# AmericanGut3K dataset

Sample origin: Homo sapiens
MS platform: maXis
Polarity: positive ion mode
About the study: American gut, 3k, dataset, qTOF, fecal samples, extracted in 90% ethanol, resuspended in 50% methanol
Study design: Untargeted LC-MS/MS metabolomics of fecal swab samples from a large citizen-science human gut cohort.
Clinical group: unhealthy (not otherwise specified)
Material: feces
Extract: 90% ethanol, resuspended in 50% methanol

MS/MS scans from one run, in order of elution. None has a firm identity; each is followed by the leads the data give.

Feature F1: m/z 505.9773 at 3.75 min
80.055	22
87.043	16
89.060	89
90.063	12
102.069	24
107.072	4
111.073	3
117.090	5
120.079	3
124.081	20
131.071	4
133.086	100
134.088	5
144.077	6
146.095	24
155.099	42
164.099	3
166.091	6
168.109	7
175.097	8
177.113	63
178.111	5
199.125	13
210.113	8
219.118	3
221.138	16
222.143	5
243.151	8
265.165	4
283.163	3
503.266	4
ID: Low-mass fragments fit 89.060 C4H9O2+, 87.043 C4H7O2+. Possible markers: 89.060 (polyethylene glycol unit).

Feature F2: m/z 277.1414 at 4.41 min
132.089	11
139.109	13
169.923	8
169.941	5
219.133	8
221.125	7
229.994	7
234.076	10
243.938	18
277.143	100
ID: Best ion formula, uncertain: C14H22NaO4+. Another ion of the same compound would help confirm this.

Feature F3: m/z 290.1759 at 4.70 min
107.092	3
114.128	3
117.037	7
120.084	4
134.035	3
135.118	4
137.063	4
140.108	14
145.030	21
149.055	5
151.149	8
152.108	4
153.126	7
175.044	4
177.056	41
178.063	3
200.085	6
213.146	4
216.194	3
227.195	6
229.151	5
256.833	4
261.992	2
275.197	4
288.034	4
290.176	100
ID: Best ion formula, uncertain: C17H24NO3+. This scan alone may not settle the call.

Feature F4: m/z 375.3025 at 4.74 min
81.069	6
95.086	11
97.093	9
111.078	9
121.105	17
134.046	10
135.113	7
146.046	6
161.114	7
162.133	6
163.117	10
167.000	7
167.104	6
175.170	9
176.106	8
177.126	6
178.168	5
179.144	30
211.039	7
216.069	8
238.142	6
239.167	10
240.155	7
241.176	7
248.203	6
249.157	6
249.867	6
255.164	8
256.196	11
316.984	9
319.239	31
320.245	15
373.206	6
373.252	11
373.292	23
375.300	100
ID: Neutral losses: C4H8 to 319.239. Low-mass fragments fit 95.086 C7H11+, 81.069 C6H9+.

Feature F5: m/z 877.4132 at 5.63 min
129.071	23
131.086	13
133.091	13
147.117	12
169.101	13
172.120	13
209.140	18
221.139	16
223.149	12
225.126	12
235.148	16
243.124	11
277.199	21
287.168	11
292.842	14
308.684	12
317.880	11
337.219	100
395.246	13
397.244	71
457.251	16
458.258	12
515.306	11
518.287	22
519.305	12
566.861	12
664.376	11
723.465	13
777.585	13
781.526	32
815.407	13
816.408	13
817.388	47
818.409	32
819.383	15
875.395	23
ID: Neutral losses: C2H4O2 to 817.388. Low-mass fragments fit 169.101 C13H13+, 147.117 C11H15+.

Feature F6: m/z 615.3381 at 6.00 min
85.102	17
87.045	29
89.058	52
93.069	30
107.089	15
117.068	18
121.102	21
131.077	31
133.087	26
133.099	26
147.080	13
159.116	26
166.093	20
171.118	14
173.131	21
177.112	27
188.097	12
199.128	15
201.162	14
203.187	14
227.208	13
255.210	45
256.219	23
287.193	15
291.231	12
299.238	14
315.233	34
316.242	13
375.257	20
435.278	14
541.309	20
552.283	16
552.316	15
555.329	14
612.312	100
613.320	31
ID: Best ion formula, uncertain: C31H51O12+. This scan alone may not settle the call.

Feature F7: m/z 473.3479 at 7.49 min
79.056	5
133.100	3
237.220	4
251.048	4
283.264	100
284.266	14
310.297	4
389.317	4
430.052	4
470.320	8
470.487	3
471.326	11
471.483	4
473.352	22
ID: Best ion formula, uncertain: C26H49O7+. This scan alone may not settle the call.

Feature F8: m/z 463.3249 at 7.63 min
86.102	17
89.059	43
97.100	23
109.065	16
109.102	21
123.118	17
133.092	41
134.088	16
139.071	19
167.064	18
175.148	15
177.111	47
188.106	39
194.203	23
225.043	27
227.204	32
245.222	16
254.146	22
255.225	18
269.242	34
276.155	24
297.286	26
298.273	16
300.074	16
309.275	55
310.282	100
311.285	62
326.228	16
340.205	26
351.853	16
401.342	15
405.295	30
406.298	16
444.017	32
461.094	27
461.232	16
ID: Low-mass fragments fit 109.102 C8H13+, 109.065 C7H9O+, 89.059 C4H9O2+. Possible markers: 89.059 (polyethylene glycol unit).

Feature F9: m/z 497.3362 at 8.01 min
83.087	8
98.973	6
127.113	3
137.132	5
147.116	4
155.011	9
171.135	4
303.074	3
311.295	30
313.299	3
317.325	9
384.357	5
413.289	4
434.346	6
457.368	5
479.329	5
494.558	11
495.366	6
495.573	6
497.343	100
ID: Low-mass fragments fit 147.116 C11H15+, 137.132 C10H17+.

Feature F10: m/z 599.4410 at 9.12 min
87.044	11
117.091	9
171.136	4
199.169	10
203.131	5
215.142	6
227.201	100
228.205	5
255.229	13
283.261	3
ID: Low-mass fragments fit 117.091 C6H13O2+, 87.044 C4H7O2+.
